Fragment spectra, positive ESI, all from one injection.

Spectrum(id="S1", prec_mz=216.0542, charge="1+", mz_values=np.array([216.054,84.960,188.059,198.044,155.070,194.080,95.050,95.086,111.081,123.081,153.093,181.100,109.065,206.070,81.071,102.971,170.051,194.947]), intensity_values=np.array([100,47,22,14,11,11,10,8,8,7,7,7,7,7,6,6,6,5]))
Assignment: Neutral losses: H2O to 198.044, CO to 188.059. Fragments with one fitting formula: 155.070 C8H11O3+, 111.081 C7H11O+, 109.065 C7H9O+, 95.050 C6H7O+, 81.071 C6H9+. Formula: undetermined. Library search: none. tR 67 s.

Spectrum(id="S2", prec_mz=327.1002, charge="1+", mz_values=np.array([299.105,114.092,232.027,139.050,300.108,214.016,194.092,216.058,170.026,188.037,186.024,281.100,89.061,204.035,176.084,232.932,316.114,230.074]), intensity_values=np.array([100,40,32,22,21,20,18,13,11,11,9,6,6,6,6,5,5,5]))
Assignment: Neutral losses: CO to 299.105. Fragments with one fitting formula: 139.050 C6H7N2O2+, 114.092 C6H12NO+. Formula: undetermined. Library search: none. tR 67 s.

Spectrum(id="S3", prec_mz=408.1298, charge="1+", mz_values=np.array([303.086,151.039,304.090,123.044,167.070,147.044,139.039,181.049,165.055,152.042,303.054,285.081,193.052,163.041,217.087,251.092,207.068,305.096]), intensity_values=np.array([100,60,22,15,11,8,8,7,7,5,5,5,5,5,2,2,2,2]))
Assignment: Fragments with one fitting formula: 139.039 C7H7O3+, 123.044 C7H7O2+. Formula: undetermined. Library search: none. tR 72 s.

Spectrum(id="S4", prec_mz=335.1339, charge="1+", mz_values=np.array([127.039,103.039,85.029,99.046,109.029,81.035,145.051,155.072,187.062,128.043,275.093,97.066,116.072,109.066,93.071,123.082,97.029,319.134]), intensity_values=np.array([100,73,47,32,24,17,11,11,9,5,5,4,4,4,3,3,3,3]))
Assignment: Neutral losses: C6H12O6 to 155.072. Fragments with one fitting formula: 145.051 C7H5N4+, 127.039 C6H7O3+, 109.029 C6H5O2+, 103.039 C4H7O3+, 85.029 C4H5O2+. Formula: undetermined. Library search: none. tR 75 s.

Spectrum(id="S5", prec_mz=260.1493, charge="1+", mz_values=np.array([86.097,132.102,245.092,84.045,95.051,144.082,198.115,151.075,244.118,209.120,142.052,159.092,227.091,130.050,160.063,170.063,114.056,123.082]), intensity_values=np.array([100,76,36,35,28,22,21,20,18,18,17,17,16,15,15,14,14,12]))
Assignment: Likely formula C12H21NO5 ([M+H]+, ion C12H22NO5+). tR 79 s.

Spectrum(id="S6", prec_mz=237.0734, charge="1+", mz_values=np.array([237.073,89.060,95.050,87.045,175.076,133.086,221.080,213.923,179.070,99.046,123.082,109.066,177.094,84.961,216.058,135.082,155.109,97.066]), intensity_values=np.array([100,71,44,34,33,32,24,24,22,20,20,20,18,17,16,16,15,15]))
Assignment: Likely formula C10H14O5 ([M+Na]+, ion C10H14NaO5+). tR 79 s.

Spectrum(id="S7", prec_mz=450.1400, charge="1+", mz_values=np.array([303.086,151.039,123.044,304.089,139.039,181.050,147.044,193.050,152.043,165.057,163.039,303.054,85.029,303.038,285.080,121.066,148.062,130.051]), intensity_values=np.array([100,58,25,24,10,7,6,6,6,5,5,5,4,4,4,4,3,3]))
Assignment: Best ion formula, uncertain: C21H24NO10+. Confidence 0.52. tR 90 s.
Fragment ions: m/z 123.044 C7H7O2+ | m/z 139.039 C7H7O3+ | m/z 147.044 C9H7O2+ | m/z 151.039 C8H7O3+ | m/z 163.039 C9H7O3+ | m/z 181.050 C9H9O4+ | m/z 193.050 C10H9O4+ | m/z 303.086 C16H15O6+

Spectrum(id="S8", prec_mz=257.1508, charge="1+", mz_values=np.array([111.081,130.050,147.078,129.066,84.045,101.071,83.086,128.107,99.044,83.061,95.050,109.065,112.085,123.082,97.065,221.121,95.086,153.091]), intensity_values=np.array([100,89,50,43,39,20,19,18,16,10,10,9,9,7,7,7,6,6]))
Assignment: Best ion formula, uncertain: C12H21N2O4+. Confidence 0.81. tR 92 s.
Fragment ions: m/z 83.061 C4H7N2+ | m/z 83.086 C6H11+ | m/z 84.045 C4H6NO+ | m/z 95.050 C6H7O+ | m/z 95.086 C7H11+ | m/z 97.065 C6H9O+ | m/z 99.044 C5H7O2+ | m/z 101.071 C4H9N2O+ | m/z 109.065 C7H9O+ | m/z 111.081 C7H11O+ | m/z 128.107 C7H14NO+ | m/z 129.066 C5H9N2O2+ | m/z 130.050 C5H8NO3+ | m/z 153.091 C9H13O2+

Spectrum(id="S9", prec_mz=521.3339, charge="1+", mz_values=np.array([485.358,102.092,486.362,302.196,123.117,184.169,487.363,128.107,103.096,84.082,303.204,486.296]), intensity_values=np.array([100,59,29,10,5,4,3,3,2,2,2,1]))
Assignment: Neutral losses: HCl to 485.358. Fragments with one fitting formula: 102.092 C5H12NO+. Formula: undetermined. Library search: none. tR 94 s.

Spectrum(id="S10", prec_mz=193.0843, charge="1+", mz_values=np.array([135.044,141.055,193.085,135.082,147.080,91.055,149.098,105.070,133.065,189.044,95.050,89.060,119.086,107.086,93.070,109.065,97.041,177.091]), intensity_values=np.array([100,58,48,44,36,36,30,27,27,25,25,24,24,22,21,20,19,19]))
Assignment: Best ion formula, uncertain: C9H14NaO3+. This spectrum alone may not be enough to confirm it. tR 96 s.

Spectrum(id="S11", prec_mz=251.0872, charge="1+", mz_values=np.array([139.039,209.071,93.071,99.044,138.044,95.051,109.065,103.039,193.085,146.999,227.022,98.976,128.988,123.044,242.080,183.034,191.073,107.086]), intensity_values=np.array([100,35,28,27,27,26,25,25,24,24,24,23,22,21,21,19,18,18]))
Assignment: Fragments with one fitting formula: 139.039 C7H7O3+, 123.044 C7H7O2+, 109.065 C7H9O+, 103.039 C4H7O3+, 99.044 C5H7O2+. Formula: undetermined. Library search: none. tR 96 s.

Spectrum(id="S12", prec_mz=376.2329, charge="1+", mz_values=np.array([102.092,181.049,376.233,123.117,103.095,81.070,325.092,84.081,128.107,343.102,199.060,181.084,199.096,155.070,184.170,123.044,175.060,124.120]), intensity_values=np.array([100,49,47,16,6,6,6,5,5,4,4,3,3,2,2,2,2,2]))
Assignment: Fragments with one fitting formula: 123.117 C9H15+, 102.092 C5H12NO+, 81.070 C6H9+. Formula: undetermined. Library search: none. tR 99 s.

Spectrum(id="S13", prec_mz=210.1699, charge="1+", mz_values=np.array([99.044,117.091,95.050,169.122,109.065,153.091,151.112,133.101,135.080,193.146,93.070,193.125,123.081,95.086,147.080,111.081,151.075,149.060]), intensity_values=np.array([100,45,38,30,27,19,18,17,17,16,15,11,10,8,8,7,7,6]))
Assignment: Best ion formula, uncertain: C9H24NO4+. This ion alone may not settle the call. Confidence 0.69. tR 105 s.
Fragment ions: m/z 93.070 C7H9+ | m/z 95.050 C6H7O+ | m/z 95.086 C7H11+ | m/z 99.044 C5H7O2+ | m/z 109.065 C7H9O+ | m/z 111.081 C7H11O+ (C2H13NO3 lost) | m/z 117.091 C6H13O2+ (C3H11NO2 lost)

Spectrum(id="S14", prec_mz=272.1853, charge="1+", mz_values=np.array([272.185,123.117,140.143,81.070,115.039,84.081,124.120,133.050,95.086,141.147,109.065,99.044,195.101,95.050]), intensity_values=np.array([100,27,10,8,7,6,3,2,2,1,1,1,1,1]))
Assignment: [M+H]+ of C14H25NO4; a weak lead is COC(=O)CCC(=O)OC1CC(C)(C)NC(C)(C)C1 or something close to it. Confidence 0.51. tR 113 s.
Fragment ions: m/z 81.070 C6H9+ | m/z 84.081 C5H10N+ | m/z 95.086 C7H11+ | m/z 115.039 C5H7O3+ | m/z 123.117 C9H15+ | m/z 133.050 C5H9O4+ | m/z 140.143 C9H18N+ | m/z 272.185 C14H26NO4+ precursor
Chance of each structure for C14H25NO4 [M+H]+: COC(=O)CCC(=O)OC1CC(C)(C)NC(C)(C)C1 (38%) | CC1(C)CC(OC(=O)CCCC(=O)O)CC(C)(C)N1 (37%) | none of these (25%)

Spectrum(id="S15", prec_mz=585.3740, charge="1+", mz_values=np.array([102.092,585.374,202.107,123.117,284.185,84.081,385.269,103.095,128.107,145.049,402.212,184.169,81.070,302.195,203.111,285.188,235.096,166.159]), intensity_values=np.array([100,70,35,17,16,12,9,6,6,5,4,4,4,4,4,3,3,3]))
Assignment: Best ion formula, uncertain: C30H53N2O9+. Confidence 0.69. tR 116 s.
Fragment ions: m/z 81.070 C6H9+ | m/z 84.081 C5H10N+ | m/z 102.092 C5H12NO+ | m/z 123.117 C9H15+ | m/z 128.107 C7H14NO+ | m/z 145.049 C6H9O4+ | m/z 184.169 C11H22NO+ | m/z 202.107 C9H16NO4+ | m/z 284.185 C15H26NO4+ | m/z 302.195 C15H28NO5+ | m/z 385.269 C20H37N2O5+ | m/z 402.212 C19H32NO8+ | m/z 585.374 C30H53N2O9+ precursor
Chance of each structure for C30H52N2O9 [M+H]+: CC1(C)CC(OC(=O)CCC(=O)OC2CC(C)(C)N(CCOC(=O)CCC(=O)O)C(C)(C)C2)CC(C)(C)N1CCO (in silico) (10%) | none of these (90%)

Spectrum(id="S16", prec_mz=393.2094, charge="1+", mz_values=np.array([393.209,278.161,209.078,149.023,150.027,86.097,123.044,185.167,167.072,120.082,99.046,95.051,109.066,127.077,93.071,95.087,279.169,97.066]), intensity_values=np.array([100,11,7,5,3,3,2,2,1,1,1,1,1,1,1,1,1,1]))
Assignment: Fragments with one fitting formula: 123.044 C7H7O2+, 86.097 C5H12N+. Possible markers: 86.097 (leucine or isoleucine immonium). Formula: undetermined. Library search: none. tR 127 s.

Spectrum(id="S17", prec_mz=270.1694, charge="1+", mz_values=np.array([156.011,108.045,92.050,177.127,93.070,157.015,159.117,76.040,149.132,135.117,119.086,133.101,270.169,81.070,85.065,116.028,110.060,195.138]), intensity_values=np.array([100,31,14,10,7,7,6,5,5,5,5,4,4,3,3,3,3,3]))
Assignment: Best ion formula, uncertain: C14H24NO4+. This ion alone may not settle the call. Some main peaks are unassigned, so the spectrum may be mixed. tR 131 s.

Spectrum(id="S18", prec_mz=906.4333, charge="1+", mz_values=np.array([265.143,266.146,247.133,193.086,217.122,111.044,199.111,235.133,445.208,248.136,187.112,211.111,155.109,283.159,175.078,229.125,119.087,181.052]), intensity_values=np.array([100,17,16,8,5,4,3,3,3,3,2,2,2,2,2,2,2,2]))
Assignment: [2M+NH4]+ of C21H32O10; a weak lead is dihydrophaseic acid 4-O-glucoside, CC(C=CC1(O)C2(C)COC1(C)CC(OC1OC(CO)C(O)C(O)C1O)C2)=CC(=O)O or something close to it. Likely class: Prenol lipids. This ion alone may not settle the call. Confidence 0.66. tR 131 s.
Fragment ions: m/z 193.086 C11H13O3+ | m/z 217.122 C14H17O2+ | m/z 247.133 C15H19O3+ | m/z 265.143 C15H21O4+

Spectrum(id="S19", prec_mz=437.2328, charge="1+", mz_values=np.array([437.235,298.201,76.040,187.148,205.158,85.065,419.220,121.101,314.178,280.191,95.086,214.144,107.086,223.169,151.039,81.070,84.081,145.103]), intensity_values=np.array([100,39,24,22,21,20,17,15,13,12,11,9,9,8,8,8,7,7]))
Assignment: Fragments with one fitting formula: 107.086 C8H11+, 95.086 C7H11+, 85.065 C5H9O+, 84.081 C5H10N+, 81.070 C6H9+, 76.040 C2H6NO2+. Possible markers: 84.081 (lysine or pipecolate immonium). Formula: undetermined. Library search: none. tR 136 s.

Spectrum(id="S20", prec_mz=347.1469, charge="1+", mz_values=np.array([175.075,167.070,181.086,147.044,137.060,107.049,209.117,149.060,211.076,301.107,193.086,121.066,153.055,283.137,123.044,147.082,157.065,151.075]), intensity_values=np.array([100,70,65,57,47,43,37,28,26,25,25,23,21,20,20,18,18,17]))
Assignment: Likely formula C19H22O6 ([M+H]+, ion C19H23O6+). Confidence 0.89. tR 136 s.
Fragment ions: m/z 107.049 C7H7O+ | m/z 123.044 C7H7O2+ | m/z 137.060 C8H9O2+ | m/z 147.044 C9H7O2+ | m/z 149.060 C9H9O2+ | m/z 151.075 C9H11O2+ | m/z 153.055 C8H9O3+ | m/z 157.065 C11H9O+ | m/z 167.070 C9H11O3+ | m/z 175.075 C11H11O2+ | m/z 181.086 C10H13O3+ | m/z 193.086 C11H13O3+ | m/z 209.117 C12H17O3+ | m/z 211.076 C14H11O2+ | m/z 301.107 C17H17O5+ (C2H6O lost)

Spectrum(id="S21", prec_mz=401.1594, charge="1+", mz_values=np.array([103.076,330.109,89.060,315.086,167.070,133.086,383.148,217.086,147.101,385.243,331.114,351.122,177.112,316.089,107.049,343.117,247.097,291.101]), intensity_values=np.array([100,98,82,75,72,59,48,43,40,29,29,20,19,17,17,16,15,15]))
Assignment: Reads as calcium adduct ion (CaC16H29N2O7+). Confidence 0.58. tR 139 s.

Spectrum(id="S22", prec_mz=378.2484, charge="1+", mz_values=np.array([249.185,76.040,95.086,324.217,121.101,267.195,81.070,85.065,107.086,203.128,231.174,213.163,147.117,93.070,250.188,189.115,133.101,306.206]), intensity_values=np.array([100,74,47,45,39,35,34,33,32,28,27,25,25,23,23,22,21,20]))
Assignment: Likely formula C18H35NO7 ([M+H]+, ion C18H36NO7+). Likely class: Carboxylic acids and derivatives. Confidence 0.86. tR 141 s.
Fragment ions: m/z 76.040 C2H6NO2+ | m/z 81.070 C6H9+ | m/z 85.065 C5H9O+ | m/z 93.070 C7H9+ | m/z 95.086 C7H11+ | m/z 107.086 C8H11+ | m/z 133.101 C10H13+ | m/z 147.117 C11H15+ | m/z 189.115 C12H15NO+• | m/z 203.128 C10H19O4+ | m/z 213.163 C16H21+ | m/z 231.174 C16H23O+ | m/z 249.185 C16H25O2+ | m/z 267.195 C16H27O3+ | m/z 306.206 C18H28NO3+ (H8O4 lost) | m/z 324.217 C18H30NO4+ (3 H2O lost)

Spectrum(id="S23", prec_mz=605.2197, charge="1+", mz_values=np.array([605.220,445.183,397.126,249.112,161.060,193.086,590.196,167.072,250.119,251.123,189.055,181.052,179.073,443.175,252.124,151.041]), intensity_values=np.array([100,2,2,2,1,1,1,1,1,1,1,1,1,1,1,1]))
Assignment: [M+Na]+ of C28H38O13; a weak lead is Lyoniresinol 9'-glucoside, COc1cc(C2c3c(cc(OC)c(O)c3OC)CC(CO)C2COC2OC(CO)C(O)C(O)C2O)cc(OC)c1O or something close to it. A better scan would help confirm this. Confidence 0.50. tR 142 s.
Fragment ions: m/z 161.060 C10H9O2+ | m/z 189.055 C11H9O3+ | m/z 193.086 C11H13O3+ | m/z 249.112 C14H17O4+ | m/z 250.119 C14H18O4+• | m/z 397.126 C20H22NaO7+ | m/z 445.183 C22H30NaO8+ | m/z 590.196 C27H35NaO13+• | m/z 605.220 C28H38NaO13+ precursor
Chance of each structure for C28H38O13 [M+Na]+: Lyoniresinol 9'-glucoside, COc1cc(C2c3c(cc(OC)c(O)c3OC)CC(CO)C2COC2OC(CO)C(O)C(O)C2O)cc(OC)c1O (45%) | Lyoniresinol 9-glucoside, COc1cc(C2c3c(cc(OC)c(O)c3OC)CC(COC3OC(CO)C(O)C(O)C3O)C2CO)cc(OC)c1O (7%) | COc1cc(C2c3c(cc(OC)c(OC)c3O)CC(CO)C2COC2OC(CO)C(O)C(O)C2O)cc(OC)c1O (3%) | none of these (45%)

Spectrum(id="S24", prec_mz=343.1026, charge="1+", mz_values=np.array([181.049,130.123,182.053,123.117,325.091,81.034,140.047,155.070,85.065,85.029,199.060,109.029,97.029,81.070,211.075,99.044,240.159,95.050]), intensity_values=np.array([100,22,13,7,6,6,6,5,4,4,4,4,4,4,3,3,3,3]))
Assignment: [M+H-H2O]+ of C15H20O10; a weak lead is COc1cc(C(=O)OCC2OC(O)C(O)C(O)C2O)cc(OC)c1O or something close to it. Confidence 0.51. tR 149 s.
Fragment ions: m/z 81.034 C5H5O+ | m/z 85.065 C5H9O+ | m/z 123.117 C9H15+ | m/z 155.070 C8H11O3+ | m/z 181.049 C9H9O4+ | m/z 325.091 C15H17O8+ (H2O lost)
Chance of each structure for C15H20O10 [M+H-H2O]+: COc1cc(C(=O)OCC2OC(O)C(O)C(O)C2O)cc(OC)c1O (38%) | Benzoic acid + 1O, 2MeO, O-Hex, COc1cc(C(=O)OC2OC(CO)C(O)C(O)C2O)cc(OC)c1O (6%) | none of these (56%)

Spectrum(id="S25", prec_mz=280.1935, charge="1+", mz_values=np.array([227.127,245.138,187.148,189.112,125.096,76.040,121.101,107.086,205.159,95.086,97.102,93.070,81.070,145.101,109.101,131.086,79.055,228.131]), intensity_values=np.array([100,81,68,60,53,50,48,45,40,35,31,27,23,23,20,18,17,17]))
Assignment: Fragments with one fitting formula: 79.055 C6H7+, 76.040 C2H6NO2+. Formula: undetermined. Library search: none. tR 162 s.

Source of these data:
Organism: Homo sapiens
Acquired on: Q Exactive
Preparation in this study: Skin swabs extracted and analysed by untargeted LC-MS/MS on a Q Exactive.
Material: skin swab
Project: MS Person Group 2
